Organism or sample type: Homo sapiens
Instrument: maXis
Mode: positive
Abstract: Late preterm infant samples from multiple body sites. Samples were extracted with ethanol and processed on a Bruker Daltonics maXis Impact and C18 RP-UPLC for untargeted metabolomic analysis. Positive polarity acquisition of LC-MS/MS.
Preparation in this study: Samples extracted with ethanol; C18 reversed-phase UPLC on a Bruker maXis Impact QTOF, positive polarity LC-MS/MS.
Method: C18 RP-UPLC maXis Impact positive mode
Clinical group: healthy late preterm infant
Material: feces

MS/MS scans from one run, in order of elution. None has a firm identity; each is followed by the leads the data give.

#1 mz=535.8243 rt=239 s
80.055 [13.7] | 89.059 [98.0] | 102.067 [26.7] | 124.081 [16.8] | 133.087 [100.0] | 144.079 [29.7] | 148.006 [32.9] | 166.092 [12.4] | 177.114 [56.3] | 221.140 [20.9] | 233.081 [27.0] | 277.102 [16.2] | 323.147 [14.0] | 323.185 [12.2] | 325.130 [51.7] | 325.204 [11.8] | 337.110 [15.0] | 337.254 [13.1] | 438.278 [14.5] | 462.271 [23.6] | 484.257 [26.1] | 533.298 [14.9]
By mass alone: 89.059 C4H9O2+. Often a marker: 89.059 (polyethylene glycol unit); isomers are possible. No confident formula. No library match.

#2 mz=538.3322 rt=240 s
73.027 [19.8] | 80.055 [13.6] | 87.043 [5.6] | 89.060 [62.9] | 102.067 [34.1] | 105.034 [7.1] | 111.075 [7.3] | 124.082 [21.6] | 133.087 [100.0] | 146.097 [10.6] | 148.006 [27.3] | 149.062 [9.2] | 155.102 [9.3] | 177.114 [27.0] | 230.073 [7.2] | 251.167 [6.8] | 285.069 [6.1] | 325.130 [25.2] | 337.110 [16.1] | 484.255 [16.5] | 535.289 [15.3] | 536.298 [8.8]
By mass alone: 146.097 C10H12N+, 89.060 C4H9O2+. Often a marker: 89.060 (polyethylene glycol unit); isomers are possible. No confident formula. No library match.

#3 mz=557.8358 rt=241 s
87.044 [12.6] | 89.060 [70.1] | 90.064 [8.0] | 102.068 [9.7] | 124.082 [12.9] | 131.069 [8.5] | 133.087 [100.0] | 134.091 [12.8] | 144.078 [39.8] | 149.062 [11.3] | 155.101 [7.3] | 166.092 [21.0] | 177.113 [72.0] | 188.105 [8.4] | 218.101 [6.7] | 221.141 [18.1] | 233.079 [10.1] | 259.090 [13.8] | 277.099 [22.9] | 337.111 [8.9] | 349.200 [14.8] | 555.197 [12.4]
By mass alone: 89.060 C4H9O2+, 87.044 C4H7O2+. Often a marker: 89.060 (polyethylene glycol unit); isomers are possible. No confident formula. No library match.

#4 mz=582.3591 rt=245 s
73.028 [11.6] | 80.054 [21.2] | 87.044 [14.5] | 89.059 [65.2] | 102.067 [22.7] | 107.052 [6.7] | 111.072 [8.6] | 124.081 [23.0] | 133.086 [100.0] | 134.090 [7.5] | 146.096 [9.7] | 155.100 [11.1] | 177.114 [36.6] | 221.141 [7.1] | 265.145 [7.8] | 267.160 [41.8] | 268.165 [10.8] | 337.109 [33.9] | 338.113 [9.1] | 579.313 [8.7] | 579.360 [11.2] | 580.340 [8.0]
By mass alone: 87.044 C4H7O2+, 73.028 C3H5O2+. No confident formula. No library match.

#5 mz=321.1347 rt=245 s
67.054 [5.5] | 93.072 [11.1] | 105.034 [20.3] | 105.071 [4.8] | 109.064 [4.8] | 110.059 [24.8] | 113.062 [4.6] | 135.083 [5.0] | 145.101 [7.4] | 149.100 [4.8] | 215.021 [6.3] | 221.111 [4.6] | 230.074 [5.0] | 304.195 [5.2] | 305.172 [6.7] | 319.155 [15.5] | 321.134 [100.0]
Losses from the precursor: C6H8O6 to 145.101. Ion formula probably C17H21O6+. A better scan would help confirm this.

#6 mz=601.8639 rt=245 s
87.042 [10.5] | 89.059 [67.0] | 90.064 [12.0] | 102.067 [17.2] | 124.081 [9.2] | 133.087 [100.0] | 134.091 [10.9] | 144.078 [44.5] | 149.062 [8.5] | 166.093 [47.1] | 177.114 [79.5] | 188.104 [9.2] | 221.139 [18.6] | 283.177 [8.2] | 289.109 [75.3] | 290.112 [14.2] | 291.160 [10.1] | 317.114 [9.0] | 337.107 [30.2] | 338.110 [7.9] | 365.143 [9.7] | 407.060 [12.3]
By mass alone: 89.059 C4H9O2+. Often a marker: 89.059 (polyethylene glycol unit); isomers are possible. No confident formula. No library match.

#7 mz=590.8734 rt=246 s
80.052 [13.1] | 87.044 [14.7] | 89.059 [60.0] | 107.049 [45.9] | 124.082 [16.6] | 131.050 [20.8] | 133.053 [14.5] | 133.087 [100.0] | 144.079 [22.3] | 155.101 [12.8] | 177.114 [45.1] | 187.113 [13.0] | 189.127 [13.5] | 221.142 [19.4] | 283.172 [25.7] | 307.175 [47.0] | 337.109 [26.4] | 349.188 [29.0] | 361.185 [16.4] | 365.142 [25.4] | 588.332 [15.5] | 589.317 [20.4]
By mass alone: 89.059 C4H9O2+, 87.044 C4H7O2+. Often a marker: 89.059 (polyethylene glycol unit); isomers are possible. No confident formula. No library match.

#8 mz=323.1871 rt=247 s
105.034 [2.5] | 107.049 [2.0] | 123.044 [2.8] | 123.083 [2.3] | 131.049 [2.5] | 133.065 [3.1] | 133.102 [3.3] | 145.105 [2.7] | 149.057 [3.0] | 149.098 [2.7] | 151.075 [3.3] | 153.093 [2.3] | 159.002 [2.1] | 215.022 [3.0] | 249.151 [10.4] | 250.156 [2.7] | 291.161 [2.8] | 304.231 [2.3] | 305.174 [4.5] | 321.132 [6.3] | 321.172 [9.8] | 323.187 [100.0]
Losses from the precursor: CH4O to 291.161. Ion formula probably C18H27O5+. A better scan would help confirm this.

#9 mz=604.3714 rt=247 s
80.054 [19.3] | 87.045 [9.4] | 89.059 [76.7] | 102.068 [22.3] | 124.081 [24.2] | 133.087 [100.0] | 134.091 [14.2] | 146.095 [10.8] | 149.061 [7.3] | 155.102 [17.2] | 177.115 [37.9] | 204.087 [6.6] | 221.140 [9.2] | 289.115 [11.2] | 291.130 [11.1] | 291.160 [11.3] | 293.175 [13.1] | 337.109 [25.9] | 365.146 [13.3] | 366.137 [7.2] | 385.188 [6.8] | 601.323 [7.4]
By mass alone: 87.045 C4H7O2+. No confident formula. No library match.

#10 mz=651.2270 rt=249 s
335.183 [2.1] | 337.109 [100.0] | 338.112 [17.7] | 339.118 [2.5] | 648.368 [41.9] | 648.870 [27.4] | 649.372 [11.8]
Ion formula probably C36H36NaO10+.

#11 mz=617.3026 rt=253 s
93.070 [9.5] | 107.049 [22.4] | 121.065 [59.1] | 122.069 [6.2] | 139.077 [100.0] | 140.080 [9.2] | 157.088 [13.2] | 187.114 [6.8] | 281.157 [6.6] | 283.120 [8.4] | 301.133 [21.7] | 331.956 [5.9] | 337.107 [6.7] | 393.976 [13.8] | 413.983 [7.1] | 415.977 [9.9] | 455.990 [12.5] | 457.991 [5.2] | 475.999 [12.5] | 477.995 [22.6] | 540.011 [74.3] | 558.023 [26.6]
Ion formula probably C33H45O11+. Much of the strong signal is not assigned to this ion.

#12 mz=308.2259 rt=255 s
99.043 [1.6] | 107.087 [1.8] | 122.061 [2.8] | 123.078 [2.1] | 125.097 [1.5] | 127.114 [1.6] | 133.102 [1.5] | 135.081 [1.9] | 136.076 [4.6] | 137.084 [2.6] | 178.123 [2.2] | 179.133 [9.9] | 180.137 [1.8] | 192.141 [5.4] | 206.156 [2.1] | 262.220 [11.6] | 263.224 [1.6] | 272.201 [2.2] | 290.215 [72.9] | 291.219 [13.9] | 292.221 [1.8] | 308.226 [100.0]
Losses from the precursor: H2O to 290.215, CH2O2 to 262.220. No confident formula. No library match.

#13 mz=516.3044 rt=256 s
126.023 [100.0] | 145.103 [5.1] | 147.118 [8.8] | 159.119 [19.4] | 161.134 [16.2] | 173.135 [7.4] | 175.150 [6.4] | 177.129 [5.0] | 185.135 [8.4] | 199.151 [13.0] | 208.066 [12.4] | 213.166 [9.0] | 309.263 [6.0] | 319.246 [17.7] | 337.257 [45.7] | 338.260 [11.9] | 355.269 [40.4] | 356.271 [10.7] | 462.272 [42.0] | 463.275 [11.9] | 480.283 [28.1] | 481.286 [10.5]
Losses from the precursor: 2 H2O to 480.283, 3 H2O to 462.272. [M+H]+ of C26H45NO7S, probably taurohyocholic acid, CC(CCC(=O)NCCS(=O)(=O)O)C1CCC2C3C(O)C(O)C4CC(O)CCC4(C)C3CCC12C.
Ranked candidates for C26H45NO7S [M+H]+: taurohyocholic acid, CC(CCC(=O)NCCS(=O)(=O)O)C1CCC2C3C(O)C(O)C4CC(O)CCC4(C)C3CCC12C (0.74); not listed (0.26)

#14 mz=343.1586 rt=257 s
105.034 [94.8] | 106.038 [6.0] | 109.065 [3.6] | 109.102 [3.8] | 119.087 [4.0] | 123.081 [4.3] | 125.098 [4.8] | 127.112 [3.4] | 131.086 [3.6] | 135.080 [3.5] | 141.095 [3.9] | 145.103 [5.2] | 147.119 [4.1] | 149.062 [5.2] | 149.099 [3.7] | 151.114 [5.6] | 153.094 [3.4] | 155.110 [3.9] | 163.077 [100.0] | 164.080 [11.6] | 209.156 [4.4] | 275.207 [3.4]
Composition C20H23O5+; not identified further. Much of the strong signal is not assigned to this ion.

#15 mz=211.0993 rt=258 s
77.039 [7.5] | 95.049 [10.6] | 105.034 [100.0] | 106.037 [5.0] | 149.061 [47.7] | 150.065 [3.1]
[M+H]+ of C11H14O4, probably 2-(2-Hydroxyethoxy)ethyl benzoate, O=C(OCCOCCO)c1ccccc1. Likely class: Benzene and substituted derivatives.
Ranked candidates for C11H14O4 [M+H]+: 2-(2-Hydroxyethoxy)ethyl benzoate, O=C(OCCOCCO)c1ccccc1 (0.75); not listed (0.25)

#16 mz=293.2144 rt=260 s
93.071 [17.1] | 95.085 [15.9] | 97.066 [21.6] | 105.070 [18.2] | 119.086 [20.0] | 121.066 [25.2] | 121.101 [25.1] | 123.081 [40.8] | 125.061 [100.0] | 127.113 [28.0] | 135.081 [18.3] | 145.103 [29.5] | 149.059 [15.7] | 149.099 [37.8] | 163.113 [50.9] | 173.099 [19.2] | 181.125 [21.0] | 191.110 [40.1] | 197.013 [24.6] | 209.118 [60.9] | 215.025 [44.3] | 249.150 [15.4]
Ion formula probably C18H29O3+.

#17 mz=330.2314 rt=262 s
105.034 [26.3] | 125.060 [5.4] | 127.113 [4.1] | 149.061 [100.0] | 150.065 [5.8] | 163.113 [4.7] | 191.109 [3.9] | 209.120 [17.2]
C17H32NO5+; most likely C17H28O5 as [M+NH4]+. No structure assigned. A better scan would help confirm this.

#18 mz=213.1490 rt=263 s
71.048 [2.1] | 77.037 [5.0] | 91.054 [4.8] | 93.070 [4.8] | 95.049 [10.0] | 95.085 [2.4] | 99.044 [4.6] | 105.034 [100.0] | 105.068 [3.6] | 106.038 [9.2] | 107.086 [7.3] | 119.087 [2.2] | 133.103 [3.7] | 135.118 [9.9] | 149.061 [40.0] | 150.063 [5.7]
By mass alone: 135.118 C10H15+, 107.086 C8H11+. No confident formula. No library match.

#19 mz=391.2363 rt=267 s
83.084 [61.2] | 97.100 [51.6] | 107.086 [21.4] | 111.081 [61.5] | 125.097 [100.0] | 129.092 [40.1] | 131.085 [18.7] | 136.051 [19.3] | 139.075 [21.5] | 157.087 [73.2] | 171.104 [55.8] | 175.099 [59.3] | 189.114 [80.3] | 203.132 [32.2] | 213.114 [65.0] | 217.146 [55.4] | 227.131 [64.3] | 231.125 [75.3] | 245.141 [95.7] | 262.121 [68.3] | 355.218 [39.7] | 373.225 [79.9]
Losses from the precursor: H2O to 373.225. Ion formula probably C19H35O8+.

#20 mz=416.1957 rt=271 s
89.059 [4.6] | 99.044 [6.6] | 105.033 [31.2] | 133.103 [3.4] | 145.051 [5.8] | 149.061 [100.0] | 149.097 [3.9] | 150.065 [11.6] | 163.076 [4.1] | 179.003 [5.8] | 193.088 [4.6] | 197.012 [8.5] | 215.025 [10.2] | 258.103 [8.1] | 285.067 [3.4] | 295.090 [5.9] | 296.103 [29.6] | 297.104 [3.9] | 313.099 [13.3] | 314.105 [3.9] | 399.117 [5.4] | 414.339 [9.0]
C19H30NO9+; most likely C19H26O9 as [M+NH4]+. No structure assigned.
Ranked candidates for C19H26O9 [M+NH4]+: O=C(O)CCC(=O)OCCOCCOCCOCCOC(=O)c1ccccc1 (in silico) (0.20); not listed (0.80)

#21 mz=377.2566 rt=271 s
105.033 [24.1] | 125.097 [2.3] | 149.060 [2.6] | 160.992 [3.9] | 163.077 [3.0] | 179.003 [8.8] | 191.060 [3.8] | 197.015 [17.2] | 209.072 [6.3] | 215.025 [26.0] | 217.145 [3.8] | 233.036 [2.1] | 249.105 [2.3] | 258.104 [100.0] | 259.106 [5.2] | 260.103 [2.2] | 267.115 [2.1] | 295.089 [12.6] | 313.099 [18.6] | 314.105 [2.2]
Ion formula probably C19H37O7+. A better scan would help confirm this. Much of the strong signal is not assigned to this ion.

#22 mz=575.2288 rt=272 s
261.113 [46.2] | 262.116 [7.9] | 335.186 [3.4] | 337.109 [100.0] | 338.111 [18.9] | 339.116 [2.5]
Ion formula probably C31H36NaO9+.
